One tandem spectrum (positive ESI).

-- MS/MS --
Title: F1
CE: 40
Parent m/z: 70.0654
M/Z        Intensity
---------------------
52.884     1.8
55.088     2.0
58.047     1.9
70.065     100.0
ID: Tentative composition C4H8N+. May be an in-source fragment. Observed at 784 s.

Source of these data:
Mass spectrometer: Thermo Q Exactive HF-X Orbitrap
Run details: method: positive ion data-dependent MS/MS; run type: pooled QC; material: Blood (serum); chromatography: HILIC; SeQuant ZIC- pHILIC (150 x 2.1mm,5um)
Study: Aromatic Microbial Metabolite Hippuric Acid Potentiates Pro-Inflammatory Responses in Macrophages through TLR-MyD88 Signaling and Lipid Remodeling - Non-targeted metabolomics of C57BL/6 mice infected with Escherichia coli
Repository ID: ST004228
